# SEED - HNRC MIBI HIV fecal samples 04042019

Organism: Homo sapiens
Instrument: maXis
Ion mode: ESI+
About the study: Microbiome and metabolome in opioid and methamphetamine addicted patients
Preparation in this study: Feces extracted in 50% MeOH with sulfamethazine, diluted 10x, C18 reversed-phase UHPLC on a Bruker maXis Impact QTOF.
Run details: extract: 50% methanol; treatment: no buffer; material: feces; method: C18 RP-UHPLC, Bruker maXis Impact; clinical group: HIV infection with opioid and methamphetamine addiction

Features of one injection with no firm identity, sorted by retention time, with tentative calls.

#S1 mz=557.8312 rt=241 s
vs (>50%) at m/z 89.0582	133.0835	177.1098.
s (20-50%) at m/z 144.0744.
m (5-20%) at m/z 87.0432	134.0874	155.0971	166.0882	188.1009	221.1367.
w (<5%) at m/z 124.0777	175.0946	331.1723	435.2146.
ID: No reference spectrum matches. No formula scored well. By mass alone: 89.0582 C4H9O2+, 87.0432 C4H7O2+.

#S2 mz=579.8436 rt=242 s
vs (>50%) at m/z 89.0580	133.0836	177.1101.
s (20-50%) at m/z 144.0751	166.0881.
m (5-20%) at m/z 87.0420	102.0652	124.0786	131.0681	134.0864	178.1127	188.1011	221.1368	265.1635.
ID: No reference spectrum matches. No formula scored well. By mass alone: 89.0580 C4H9O2+, 87.0420 C4H7O2+.

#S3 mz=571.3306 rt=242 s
vs (>50%) at m/z 89.0580 [C4H9O2+]	133.0839 [C6H13O3+]	177.1102 [C8H17O4+].
s (20-50%) at m/z 144.0749.
m (5-20%) at m/z 87.0430 [C4H7O2+]	90.0602	102.0663	124.0770	131.0695 [C6H11O3+]	134.0879	146.0909	166.0876	188.1008	221.1371 [C10H21O5+].
ID: Ion formula probably C26H51O13+. The call may need more than this one scan. Confidence 0.54.

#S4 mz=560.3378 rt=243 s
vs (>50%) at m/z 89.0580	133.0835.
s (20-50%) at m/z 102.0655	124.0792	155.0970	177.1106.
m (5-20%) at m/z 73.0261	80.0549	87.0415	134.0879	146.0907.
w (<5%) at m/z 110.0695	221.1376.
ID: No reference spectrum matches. No formula scored well. By mass alone: 89.0580 C4H9O2+, 87.0415 C4H7O2+, 73.0261 C3H5O2+.

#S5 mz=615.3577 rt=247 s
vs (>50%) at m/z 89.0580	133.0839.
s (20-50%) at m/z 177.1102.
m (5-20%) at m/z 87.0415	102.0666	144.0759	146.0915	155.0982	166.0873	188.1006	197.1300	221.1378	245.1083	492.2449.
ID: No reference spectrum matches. No formula scored well. By mass alone: 89.0580 C4H9O2+, 87.0415 C4H7O2+.

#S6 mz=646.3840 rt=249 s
vs (>50%) at m/z 89.0584 [C4H9O2+]	133.0833 [C6H13O3+]	177.1108 [C8H17O4+].
s (20-50%) at m/z 144.0749	166.0878.
m (5-20%) at m/z 87.0442 [C4H7O2+]	102.0657	117.0885 [C6H13O2+]	134.0865	188.1002	199.1239	221.1371 [C10H21O5+]	479.2286	644.0137.
ID: Ion formula probably C32H56NO12+. The call may need more than this one scan. Confidence 0.66.

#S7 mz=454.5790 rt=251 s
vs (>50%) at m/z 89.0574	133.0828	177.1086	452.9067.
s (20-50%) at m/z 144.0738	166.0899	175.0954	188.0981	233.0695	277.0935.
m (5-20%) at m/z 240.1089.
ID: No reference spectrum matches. No formula scored well. By mass alone: 144.0738 C5H10N3O2+, 89.0574 C4H9O2+.

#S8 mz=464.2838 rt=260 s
vs (>50%) at m/z 121.0630 [C8H9O+].
s (20-50%) at m/z 165.0885 [C10H13O2+].
m (5-20%) at m/z 89.0576 [C4H9O2+]	122.0658	128.9512	133.0837 [C6H13O3+]	147.0786 [C10H11O+]	166.0913	177.1098 [C8H17O4+]	209.1144 [C12H17O3+]	224.0804	447.2600.
w (<5%) at m/z 87.0434 [C4H7O2+].
ID: Tentatively OCCOCCOCCOCCOCCOCCOCCOCCOc1ccccc1 (C22H38O9, [M+NH4]+). Likely class: Phenol ethers. Confidence 0.65.
Structure candidates for C22H38O9 [M+NH4]+, most likely first: OCCOCCOCCOCCOCCOCCOCCOCCOc1ccccc1, p=0.65 | none of these, p=0.35
